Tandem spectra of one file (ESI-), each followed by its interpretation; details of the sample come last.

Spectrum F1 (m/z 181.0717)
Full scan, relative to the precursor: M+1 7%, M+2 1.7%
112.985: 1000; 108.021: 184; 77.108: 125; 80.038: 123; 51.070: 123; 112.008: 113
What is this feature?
Tentative composition C6H13O6-. Much of the strong signal is not assigned to this ion. Retention time: 642 s. Energy setting: 35.

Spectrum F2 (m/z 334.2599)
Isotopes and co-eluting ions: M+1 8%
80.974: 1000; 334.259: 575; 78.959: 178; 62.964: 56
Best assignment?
Ion C18H38O3P-, likely [M-H]- of C18H39O3P; structure open. What was isolated is the M+1 isotope of that ion. (p = 0.88). Retention time: 642 s. Energy setting: 35.

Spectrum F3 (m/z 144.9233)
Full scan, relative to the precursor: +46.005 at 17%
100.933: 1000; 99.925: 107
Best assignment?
Likely inorganic or metal-containing ion. (p = 0.80). Retention time: 642 s. Energy setting: 35.

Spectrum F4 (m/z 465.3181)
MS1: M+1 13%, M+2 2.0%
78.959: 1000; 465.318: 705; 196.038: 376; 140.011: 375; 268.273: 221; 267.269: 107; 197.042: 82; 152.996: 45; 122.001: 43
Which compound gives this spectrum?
Composition C23H47NO6P-; not identified further. Likely class: Glycerophospholipids. What was isolated is the M+1 isotope of that ion. (p = 0.98). Retention time: 642 s. Energy setting: 35.

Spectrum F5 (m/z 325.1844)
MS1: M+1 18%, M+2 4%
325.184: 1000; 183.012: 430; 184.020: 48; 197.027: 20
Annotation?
[M-H]- of C18H30O3S; a weak lead is 4-dodecan-6-ylbenzenesulfonic acid, CCCCCCC(CCCCC)c1ccc(S(=O)(=O)O)cc1 or something close to it. Likely class: Benzene and substituted derivatives. (p = 0.52). Retention time: 643 s. Energy setting: 35.
Structure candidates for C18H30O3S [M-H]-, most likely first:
- 4-dodecan-3-ylbenzenesulfonic acid, CCCCCCCCCC(CC)c1ccc(S(=O)(=O)O)cc1 30%
- 4-dodecan-2-ylbenzenesulfonic acid, CCCCCCCCCCC(C)c1ccc(S(=O)(=O)O)cc1 9%
- 4-dodecan-6-ylbenzenesulfonic acid, CCCCCCC(CCCCC)c1ccc(S(=O)(=O)O)cc1 3%
- 4-(4,6,8-trimethylnonan-3-yl)benzenesulfonic acid, CCC(c1ccc(S(=O)(=O)O)cc1)C(C)CC(C)CC(C)C 3%
- not listed 55%
Peak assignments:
- 183.012 C8H7O3S-
- 184.020 C8H8O3S-•
- 197.027 C9H9O3S-
- 325.184 C18H29O3S- precursor

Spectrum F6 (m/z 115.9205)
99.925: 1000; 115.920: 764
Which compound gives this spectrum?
Likely inorganic or metal-containing ion. A better scan would help confirm this. (p = 0.78). Retention time: 643 s. Energy setting: 35.

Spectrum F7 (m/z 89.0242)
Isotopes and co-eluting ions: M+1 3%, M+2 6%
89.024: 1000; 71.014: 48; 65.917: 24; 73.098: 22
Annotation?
Tentatively Lactic acid, CC(O)C(=O)O (C3H6O3, [M-H]-). A better scan would help confirm this. (p = 0.67). Retention time: 643 s. Energy setting: 35.
Structure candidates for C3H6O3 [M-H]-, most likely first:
- Lactic acid, CC(O)C(=O)O 67%
- Dihydroxyacetone, O=C(CO)CO 7%
- not listed 26%
Peak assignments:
- 71.014 C3H3O2- (H2O lost)
- 89.024 C3H5O3- precursor

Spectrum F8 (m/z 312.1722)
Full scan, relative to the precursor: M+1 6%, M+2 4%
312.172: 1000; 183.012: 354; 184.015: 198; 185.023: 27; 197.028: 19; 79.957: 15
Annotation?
Ion C17H27O3S-, likely [M-H]- of C17H28O3S; structure open. Likely class: Benzene and substituted derivatives. What was isolated is the M+1 isotope of that ion. (p = 0.93). Retention time: 643 s. Energy setting: 35.

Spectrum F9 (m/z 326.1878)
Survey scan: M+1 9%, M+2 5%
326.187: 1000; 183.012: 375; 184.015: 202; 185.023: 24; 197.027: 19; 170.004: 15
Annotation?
Ion C18H29O3S-, likely [M-H]- of C18H30O3S; structure open. Likely class: Benzene and substituted derivatives. What was isolated is the M+1 isotope of that ion. (p = 0.93). Retention time: 643 s. Energy setting: 35.

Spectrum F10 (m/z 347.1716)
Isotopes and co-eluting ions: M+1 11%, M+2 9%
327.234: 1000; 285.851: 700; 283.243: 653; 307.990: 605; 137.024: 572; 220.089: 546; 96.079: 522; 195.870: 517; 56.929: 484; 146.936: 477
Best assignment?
Tentative composition C16H27O8-. A better scan would help confirm this. Much of the strong signal is not assigned to this ion. Retention time: 644 s. Energy setting: 35.

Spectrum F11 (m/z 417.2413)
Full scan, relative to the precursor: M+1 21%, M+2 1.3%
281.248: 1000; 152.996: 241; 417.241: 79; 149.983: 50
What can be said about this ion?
Candidate ion formulas, none certain: C21H38O6P- 0.86. If right, neutral C21H39O6P, [M-H]-. Assuming C21H38O6P-: fragments: 281.248 C18H33O2-, 152.996 C3H6O5P-. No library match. Retention time: 644 s. Energy setting: 35.

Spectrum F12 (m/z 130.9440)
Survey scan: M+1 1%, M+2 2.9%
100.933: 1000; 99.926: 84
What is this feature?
Likely inorganic or metal-containing ion. (p = 0.80). Retention time: 645 s. Energy setting: 35.

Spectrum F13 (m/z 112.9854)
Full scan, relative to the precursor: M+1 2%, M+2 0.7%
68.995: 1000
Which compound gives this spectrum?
Likely Trifluoroacetic acid, O=C(O)C(F)(F)F (C2HF3O2, [M-H]-). Likely class: Carboxylic acids and derivatives. (p = 0.81). Retention time: 645 s. Energy setting: 35.
Structure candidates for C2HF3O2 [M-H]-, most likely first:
- Trifluoroacetic acid, O=C(O)C(F)(F)F 81%
- not listed 19%
Peak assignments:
- 68.995 CF3- (CO2 lost)

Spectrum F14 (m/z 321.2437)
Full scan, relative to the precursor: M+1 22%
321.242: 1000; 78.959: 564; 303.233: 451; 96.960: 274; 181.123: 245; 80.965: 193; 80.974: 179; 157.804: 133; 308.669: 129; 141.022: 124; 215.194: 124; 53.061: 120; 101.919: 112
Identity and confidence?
Tentative composition C20H33O3-. Retention time: 645 s. Energy setting: 35.

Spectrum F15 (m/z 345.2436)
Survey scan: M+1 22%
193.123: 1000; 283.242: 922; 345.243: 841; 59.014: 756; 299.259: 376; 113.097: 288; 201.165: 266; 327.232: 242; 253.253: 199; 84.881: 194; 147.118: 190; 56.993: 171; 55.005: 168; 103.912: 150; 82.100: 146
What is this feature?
Tentatively the lipid FA 22:5;O (C22H34O3, [M-H]-). (p = 0.69). Retention time: 645 s. Energy setting: 35.
Peak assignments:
- 59.014 C2H3O2-
- 113.097 C7H13O-
- 147.118 C11H15-
- 193.123 C12H17O2-
- 201.165 C15H21-
- 283.242 C21H31- (CH2O3 lost)
- 327.232 C22H31O2- (H2O lost)
- 345.243 C22H33O3- precursor

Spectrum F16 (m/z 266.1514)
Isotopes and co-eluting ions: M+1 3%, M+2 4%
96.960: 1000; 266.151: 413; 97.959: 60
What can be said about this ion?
[M-H]- of C12H26O4S; a weak lead is Dodecyl sulfate, CCCCCCCCCCCCOS(=O)(=O)O or something close to it. Likely class: Organic sulfuric acids and derivatives. What was isolated is the M+1 isotope of that ion. (p = 0.66). Retention time: 645 s. Energy setting: 35.

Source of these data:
Species: Homo sapiens
Instrument: Thermo Fusion Tribrid Orbitrap
Study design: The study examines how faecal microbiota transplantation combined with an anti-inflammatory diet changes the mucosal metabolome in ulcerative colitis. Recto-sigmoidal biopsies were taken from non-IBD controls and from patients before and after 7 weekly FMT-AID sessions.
Sample metadata: treatment: before FMT-AID; clinical group: ulcerative colitis; material: colon biopsy; chromatography: Reversed phase; ACQUITY UPLC CSH C18 (100 x 1 mm, 1.7 um); sample source: Biopsy
Project: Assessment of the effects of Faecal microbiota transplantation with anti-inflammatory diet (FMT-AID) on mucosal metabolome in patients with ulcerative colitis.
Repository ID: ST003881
